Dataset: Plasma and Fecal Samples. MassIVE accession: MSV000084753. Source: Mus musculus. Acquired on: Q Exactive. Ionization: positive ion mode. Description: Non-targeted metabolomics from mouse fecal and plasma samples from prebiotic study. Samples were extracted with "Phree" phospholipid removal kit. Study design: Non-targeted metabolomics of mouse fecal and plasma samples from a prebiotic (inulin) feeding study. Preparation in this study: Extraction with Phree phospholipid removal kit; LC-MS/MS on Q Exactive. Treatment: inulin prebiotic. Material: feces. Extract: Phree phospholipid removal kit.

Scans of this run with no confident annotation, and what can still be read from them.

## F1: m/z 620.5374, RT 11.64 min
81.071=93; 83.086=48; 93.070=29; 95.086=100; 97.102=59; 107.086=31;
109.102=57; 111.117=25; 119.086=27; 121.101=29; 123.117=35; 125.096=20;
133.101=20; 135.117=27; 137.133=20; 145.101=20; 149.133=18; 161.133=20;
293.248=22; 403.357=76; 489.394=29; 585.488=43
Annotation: Low-mass fragments fit 161.133 C12H17+, 149.133 C11H17+, 145.101 C11H13+, 137.133 C10H17+, 135.117 C10H15+, 133.101 C10H13+, 125.096 C8H13O+, 123.117 C9H15+, 121.101 C9H13+, 119.086 C9H11+, 111.117 C8H15+, 109.102 C8H13+, 107.086 C8H11+, 97.102 C7H13+, 95.086 C7H11+, 93.070 C7H9+, 83.086 C6H11+, 81.071 C6H9+. Ranked ion formulas (unconfirmed): C37H70N3O4+ (100% of fragment height). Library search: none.

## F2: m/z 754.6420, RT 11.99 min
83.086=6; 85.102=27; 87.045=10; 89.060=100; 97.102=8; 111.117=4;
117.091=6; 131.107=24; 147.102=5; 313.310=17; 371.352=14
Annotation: C41H88NO10+; most likely C41H84O10 as [M+NH4]+. No structure assigned. This scan alone may not settle the call.
Ranked candidates for C41H84O10 [M+NH4]+: CCCCCCCCCCCCCCOCC(C)OCC(C)OCC(C)OCC(C)OCC(C)OCC(C)OCC(C)OCC(C)OCC(C)O (in silico) 0.15; other 0.85
Peak formulas, by exact mass: m/z 83.086 C6H11+; m/z 85.102 C6H13+; m/z 87.045 C4H7O2+; m/z 97.102 C7H13+; m/z 111.117 C8H15+; m/z 117.091 C6H13O2+; m/z 131.107 C7H15O2+; m/z 147.102 C7H15O3+; m/z 313.310 C20H41O2+; m/z 371.352 C23H47O3+

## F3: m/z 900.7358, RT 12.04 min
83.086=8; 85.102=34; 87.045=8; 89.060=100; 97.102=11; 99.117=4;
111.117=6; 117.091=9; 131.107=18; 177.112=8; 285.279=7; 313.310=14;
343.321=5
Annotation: C48H102NO13+; most likely C48H98O13 as [M+NH4]+. No structure assigned. Likely class: Organooxygen compounds.
Peak formulas, by exact mass: m/z 83.086 C6H11+; m/z 85.102 C6H13+; m/z 87.045 C4H7O2+; m/z 97.102 C7H13+; m/z 99.117 C7H15+; m/z 111.117 C8H15+; m/z 117.091 C6H13O2+; m/z 131.107 C7H15O2+; m/z 285.279 C18H37O2+; m/z 313.310 C20H41O2+; m/z 343.321 C21H43O3+

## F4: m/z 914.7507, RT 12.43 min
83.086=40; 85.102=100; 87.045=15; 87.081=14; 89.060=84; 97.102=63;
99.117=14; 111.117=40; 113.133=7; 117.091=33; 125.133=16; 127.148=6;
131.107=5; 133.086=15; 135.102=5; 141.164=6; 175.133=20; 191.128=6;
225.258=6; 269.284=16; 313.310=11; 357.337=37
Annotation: C49H104NO13+; most likely C49H100O13 as [M+NH4]+. No structure assigned.
Peak formulas, by exact mass: m/z 83.086 C6H11+; m/z 85.102 C6H13+; m/z 87.045 C4H7O2+; m/z 87.081 C5H11O+; m/z 97.102 C7H13+; m/z 99.117 C7H15+; m/z 111.117 C8H15+; m/z 113.133 C8H17+; m/z 117.091 C6H13O2+; m/z 125.133 C9H17+; m/z 127.148 C9H19+; m/z 131.107 C7H15O2+; m/z 135.102 C6H15O3+; m/z 141.164 C10H21+; m/z 175.133 C9H19O3+; m/z 191.128 C9H19O4+; m/z 225.258 C16H33+; m/z 269.284 C18H37O+; m/z 313.310 C20H41O2+; m/z 357.337 C22H45O3+

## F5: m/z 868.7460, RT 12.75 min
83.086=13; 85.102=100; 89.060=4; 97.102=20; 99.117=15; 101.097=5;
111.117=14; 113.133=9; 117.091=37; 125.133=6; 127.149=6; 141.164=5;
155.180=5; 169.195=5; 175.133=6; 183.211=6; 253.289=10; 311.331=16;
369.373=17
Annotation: C48H102NO11+; most likely C48H98O11 as [M+NH4]+. No structure assigned.
Ranked candidates for C48H98O11 [M+NH4]+: CCCCCCCCCCCCCCCCCCOCC(C)OCC(C)OCC(C)OCC(C)OCC(C)OCC(C)OCC(C)OCC(C)OCC(C)OCC(C)O (in silico) 0.18; other 0.82
Peak formulas, by exact mass: m/z 83.086 C6H11+; m/z 85.102 C6H13+; m/z 97.102 C7H13+; m/z 99.117 C7H15+; m/z 101.097 C6H13O+; m/z 111.117 C8H15+; m/z 113.133 C8H17+; m/z 117.091 C6H13O2+; m/z 125.133 C9H17+; m/z 127.149 C9H19+; m/z 141.164 C10H21+; m/z 155.180 C11H23+; m/z 169.195 C12H25+; m/z 175.133 C9H19O3+; m/z 183.211 C13H27+; m/z 253.289 C18H37+; m/z 311.331 C21H43O+; m/z 369.373 C24H49O2+

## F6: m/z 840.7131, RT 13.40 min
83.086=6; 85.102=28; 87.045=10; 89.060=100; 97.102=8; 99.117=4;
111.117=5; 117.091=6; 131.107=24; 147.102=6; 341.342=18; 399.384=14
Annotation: Best ion formula, uncertain: C46H98NO11+.
Peak formulas, by exact mass: m/z 83.086 C6H11+; m/z 85.102 C6H13+; m/z 87.045 C4H7O2+; m/z 97.102 C7H13+; m/z 99.117 C7H15+; m/z 111.117 C8H15+; m/z 117.091 C6H13O2+; m/z 131.107 C7H15O2+; m/z 147.102 C7H15O3+; m/z 341.342 C22H45O2+; m/z 399.384 C25H51O3+

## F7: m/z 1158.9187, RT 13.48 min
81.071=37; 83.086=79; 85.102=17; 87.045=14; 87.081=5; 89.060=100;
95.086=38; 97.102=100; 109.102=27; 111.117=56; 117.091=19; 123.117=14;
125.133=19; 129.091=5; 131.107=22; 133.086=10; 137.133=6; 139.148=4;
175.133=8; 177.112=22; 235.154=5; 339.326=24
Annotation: Low-mass fragments fit 137.133 C10H17+, 133.086 C6H13O3+, 131.107 C7H15O2+, 125.133 C9H17+, 123.117 C9H15+, 117.091 C6H13O2+, 111.117 C8H15+, 109.102 C8H13+, 97.102 C7H13+, 95.086 C7H11+, 89.060 C4H9O2+, 87.045 C4H7O2+, 85.102 C6H13+, 83.086 C6H11+, 81.071 C6H9+. No confident formula. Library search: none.
